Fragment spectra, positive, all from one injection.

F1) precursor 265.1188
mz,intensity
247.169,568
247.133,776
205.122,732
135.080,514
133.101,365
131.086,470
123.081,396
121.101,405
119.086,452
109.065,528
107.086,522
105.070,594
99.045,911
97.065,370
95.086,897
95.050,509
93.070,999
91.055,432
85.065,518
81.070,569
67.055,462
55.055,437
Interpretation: Best ion formula, uncertain: C13H17N2O4+. This scan alone may not settle the call. (p = 0.85). Retention 6.0 min.
Structure candidates for C13H16N2O4 [M+H]+, most likely first: Phenylacetylglutamine, NC(=O)CCC(NC(=O)Cc1ccccc1)C(=O)O 18%; none of these 82%
Annotated peaks: 55.055 C4H7+; 67.055 C5H7+ loss of C8H10N2O4; 81.070 C6H9+ loss of C7H8N2O4; 85.065 C5H9O+ loss of C8H8N2O3; 91.055 C7H7+ loss of C6H10N2O4; 93.070 C7H9+ loss of C6H8N2O4; 95.050 C6H7O+ loss of C7H10N2O3; 95.086 C7H11+ loss of C6H6N2O4; 97.065 C6H9O+ loss of C7H8N2O3; 99.045 C5H7O2+ loss of C8H10N2O2; 105.070 C8H9+ loss of C5H8N2O4; 107.086 C8H11+ loss of C5H6N2O4; 109.065 C7H9O+ loss of C6H8N2O3; 119.086 C9H11+ loss of C4H6N2O4; 121.101 C9H13+ loss of C4H4N2O4; 123.081 C8H11O+ loss of C5H6N2O3; 131.086 C10H11+ loss of C3H6N2O4; 133.101 C10H13+ loss of C3H4N2O4; 135.080 C9H11O+ loss of C4H6N2O3

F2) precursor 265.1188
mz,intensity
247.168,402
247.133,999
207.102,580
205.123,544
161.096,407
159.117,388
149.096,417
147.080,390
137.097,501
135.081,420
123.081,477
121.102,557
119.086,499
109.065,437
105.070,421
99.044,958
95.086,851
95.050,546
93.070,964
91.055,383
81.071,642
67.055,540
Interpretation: Best ion formula, uncertain: C13H17N2O4+. This scan alone may not settle the call. (p = 0.85). Retention 6.0 min.
Structure candidates for C13H16N2O4 [M+H]+, most likely first: Phenylacetylglutamine, NC(=O)CCC(NC(=O)Cc1ccccc1)C(=O)O 18%; none of these 82%
Annotated peaks: 67.055 C5H7+ loss of C8H10N2O4; 81.071 C6H9+ loss of C7H8N2O4; 91.055 C7H7+ loss of C6H10N2O4; 93.070 C7H9+ loss of C6H8N2O4; 95.050 C6H7O+ loss of C7H10N2O3; 95.086 C7H11+ loss of C6H6N2O4; 99.044 C5H7O2+ loss of C8H10N2O2; 105.070 C8H9+ loss of C5H8N2O4; 109.065 C7H9O+ loss of C6H8N2O3; 119.086 C9H11+ loss of C4H6N2O4; 121.102 C9H13+ loss of C4H4N2O4; 123.081 C8H11O+ loss of C5H6N2O3; 135.081 C9H11O+ loss of C4H6N2O3; 137.097 C9H13O+ loss of C4H4N2O3; 147.080 C10H11O+ loss of C3H6N2O3; 149.096 C10H13O+ loss of C3H4N2O3; 159.117 C12H15+ loss of CH2N2O4; 161.096 C11H13O+ loss of C2H4N2O3; 207.102 C12H15O3+ loss of CH2N2O

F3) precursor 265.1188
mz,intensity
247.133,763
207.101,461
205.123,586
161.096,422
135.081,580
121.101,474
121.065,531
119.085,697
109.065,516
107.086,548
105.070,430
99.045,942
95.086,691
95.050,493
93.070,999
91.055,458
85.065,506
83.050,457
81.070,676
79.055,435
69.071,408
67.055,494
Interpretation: Best ion formula, uncertain: C13H17N2O4+. This scan alone may not settle the call. (p = 0.85). Retention 6.0 min.
Structure candidates for C13H16N2O4 [M+H]+, most likely first: Phenylacetylglutamine, NC(=O)CCC(NC(=O)Cc1ccccc1)C(=O)O 18%; none of these 82%
Annotated peaks: 67.055 C5H7+ loss of C8H10N2O4; 69.071 C5H9+ loss of C8H8N2O4; 79.055 C6H7+ loss of C7H10N2O4; 81.070 C6H9+ loss of C7H8N2O4; 83.050 C5H7O+ loss of C8H10N2O3; 85.065 C5H9O+ loss of C8H8N2O3; 91.055 C7H7+ loss of C6H10N2O4; 93.070 C7H9+ loss of C6H8N2O4; 95.050 C6H7O+ loss of C7H10N2O3; 95.086 C7H11+ loss of C6H6N2O4; 99.045 C5H7O2+ loss of C8H10N2O2; 105.070 C8H9+ loss of C5H8N2O4; 107.086 C8H11+ loss of C5H6N2O4; 109.065 C7H9O+ loss of C6H8N2O3; 119.085 C9H11+ loss of C4H6N2O4; 121.065 C8H9O+ loss of C5H8N2O3; 121.101 C9H13+ loss of C4H4N2O4; 135.081 C9H11O+ loss of C4H6N2O3; 161.096 C11H13O+ loss of C2H4N2O3; 207.101 C12H15O3+ loss of CH2N2O

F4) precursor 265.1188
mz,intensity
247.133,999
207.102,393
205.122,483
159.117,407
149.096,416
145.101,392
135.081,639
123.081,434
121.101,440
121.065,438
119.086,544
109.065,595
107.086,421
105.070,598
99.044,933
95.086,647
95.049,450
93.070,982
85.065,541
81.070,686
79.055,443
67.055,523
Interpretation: Best ion formula, uncertain: C13H17N2O4+. This scan alone may not settle the call. (p = 0.85). Retention 6.1 min.
Structure candidates for C13H16N2O4 [M+H]+, most likely first: Phenylacetylglutamine, NC(=O)CCC(NC(=O)Cc1ccccc1)C(=O)O 18%; none of these 82%
Annotated peaks: 67.055 C5H7+ loss of C8H10N2O4; 79.055 C6H7+ loss of C7H10N2O4; 81.070 C6H9+ loss of C7H8N2O4; 85.065 C5H9O+ loss of C8H8N2O3; 93.070 C7H9+ loss of C6H8N2O4; 95.049 C6H7O+ loss of C7H10N2O3; 95.086 C7H11+ loss of C6H6N2O4; 99.044 C5H7O2+ loss of C8H10N2O2; 105.070 C8H9+ loss of C5H8N2O4; 107.086 C8H11+ loss of C5H6N2O4; 109.065 C7H9O+ loss of C6H8N2O3; 119.086 C9H11+ loss of C4H6N2O4; 121.065 C8H9O+ loss of C5H8N2O3; 121.101 C9H13+ loss of C4H4N2O4; 123.081 C8H11O+ loss of C5H6N2O3; 135.081 C9H11O+ loss of C4H6N2O3; 145.101 C11H13+ loss of C2H4N2O4; 149.096 C10H13O+ loss of C3H4N2O3; 159.117 C12H15+ loss of CH2N2O4; 207.102 C12H15O3+ loss of CH2N2O

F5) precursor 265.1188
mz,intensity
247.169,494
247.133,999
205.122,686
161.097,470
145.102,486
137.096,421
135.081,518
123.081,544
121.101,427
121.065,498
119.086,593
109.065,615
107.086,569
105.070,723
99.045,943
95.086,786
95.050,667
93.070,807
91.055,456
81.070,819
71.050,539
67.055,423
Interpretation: Best ion formula, uncertain: C13H17N2O4+. This scan alone may not settle the call. (p = 0.85). Retention 6.0 min.
Structure candidates for C13H16N2O4 [M+H]+, most likely first: Phenylacetylglutamine, NC(=O)CCC(NC(=O)Cc1ccccc1)C(=O)O 18%; none of these 82%
Annotated peaks: 67.055 C5H7+ loss of C8H10N2O4; 71.050 C4H7O+ loss of C9H10N2O3; 81.070 C6H9+ loss of C7H8N2O4; 91.055 C7H7+ loss of C6H10N2O4; 93.070 C7H9+ loss of C6H8N2O4; 95.050 C6H7O+ loss of C7H10N2O3; 95.086 C7H11+ loss of C6H6N2O4; 99.045 C5H7O2+ loss of C8H10N2O2; 105.070 C8H9+ loss of C5H8N2O4; 107.086 C8H11+ loss of C5H6N2O4; 109.065 C7H9O+ loss of C6H8N2O3; 119.086 C9H11+ loss of C4H6N2O4; 121.065 C8H9O+ loss of C5H8N2O3; 121.101 C9H13+ loss of C4H4N2O4; 123.081 C8H11O+ loss of C5H6N2O3; 135.081 C9H11O+ loss of C4H6N2O3; 137.096 C9H13O+ loss of C4H4N2O3; 145.102 C11H13+ loss of C2H4N2O4; 161.097 C11H13O+ loss of C2H4N2O3

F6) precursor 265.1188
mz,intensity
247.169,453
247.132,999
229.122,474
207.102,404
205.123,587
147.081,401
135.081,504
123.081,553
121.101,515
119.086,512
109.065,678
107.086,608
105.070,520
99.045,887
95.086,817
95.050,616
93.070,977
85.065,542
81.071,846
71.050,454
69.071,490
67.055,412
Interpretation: Best ion formula, uncertain: C13H17N2O4+. This scan alone may not settle the call. (p = 0.85). Retention 6.0 min.
Structure candidates for C13H16N2O4 [M+H]+, most likely first: Phenylacetylglutamine, NC(=O)CCC(NC(=O)Cc1ccccc1)C(=O)O 18%; none of these 82%
Annotated peaks: 67.055 C5H7+ loss of C8H10N2O4; 69.071 C5H9+ loss of C8H8N2O4; 71.050 C4H7O+ loss of C9H10N2O3; 81.071 C6H9+ loss of C7H8N2O4; 85.065 C5H9O+ loss of C8H8N2O3; 93.070 C7H9+ loss of C6H8N2O4; 95.050 C6H7O+ loss of C7H10N2O3; 95.086 C7H11+ loss of C6H6N2O4; 99.045 C5H7O2+ loss of C8H10N2O2; 105.070 C8H9+ loss of C5H8N2O4; 107.086 C8H11+ loss of C5H6N2O4; 109.065 C7H9O+ loss of C6H8N2O3; 119.086 C9H11+ loss of C4H6N2O4; 121.101 C9H13+ loss of C4H4N2O4; 123.081 C8H11O+ loss of C5H6N2O3; 135.081 C9H11O+ loss of C4H6N2O3; 147.081 C10H11O+ loss of C3H6N2O3; 207.102 C12H15O3+ loss of CH2N2O

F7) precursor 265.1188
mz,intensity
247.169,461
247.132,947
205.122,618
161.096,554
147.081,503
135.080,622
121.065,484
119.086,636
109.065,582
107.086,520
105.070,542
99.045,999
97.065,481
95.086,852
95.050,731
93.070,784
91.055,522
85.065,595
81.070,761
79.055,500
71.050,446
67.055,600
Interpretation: Best ion formula, uncertain: C13H17N2O4+. This scan alone may not settle the call. (p = 0.85). Retention 6.0 min.
Structure candidates for C13H16N2O4 [M+H]+, most likely first: Phenylacetylglutamine, NC(=O)CCC(NC(=O)Cc1ccccc1)C(=O)O 18%; none of these 82%
Annotated peaks: 67.055 C5H7+ loss of C8H10N2O4; 71.050 C4H7O+ loss of C9H10N2O3; 79.055 C6H7+ loss of C7H10N2O4; 81.070 C6H9+ loss of C7H8N2O4; 85.065 C5H9O+ loss of C8H8N2O3; 91.055 C7H7+ loss of C6H10N2O4; 93.070 C7H9+ loss of C6H8N2O4; 95.050 C6H7O+ loss of C7H10N2O3; 95.086 C7H11+ loss of C6H6N2O4; 97.065 C6H9O+ loss of C7H8N2O3; 99.045 C5H7O2+ loss of C8H10N2O2; 105.070 C8H9+ loss of C5H8N2O4; 107.086 C8H11+ loss of C5H6N2O4; 109.065 C7H9O+ loss of C6H8N2O3; 119.086 C9H11+ loss of C4H6N2O4; 121.065 C8H9O+ loss of C5H8N2O3; 135.080 C9H11O+ loss of C4H6N2O3; 147.081 C10H11O+ loss of C3H6N2O3; 161.096 C11H13O+ loss of C2H4N2O3

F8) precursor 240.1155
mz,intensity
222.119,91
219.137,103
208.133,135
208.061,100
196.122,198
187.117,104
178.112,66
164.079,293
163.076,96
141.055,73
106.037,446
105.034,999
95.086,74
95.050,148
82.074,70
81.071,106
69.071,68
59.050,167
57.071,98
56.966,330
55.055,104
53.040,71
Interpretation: Best ion formula, uncertain: C13H19ClNO+. This spectrum alone may not be enough to confirm it. Retention 6.0 min.

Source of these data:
Acquired on: Q Exactive Plus
Run type: blank
Data set: Swabbing Project Massive Documents data
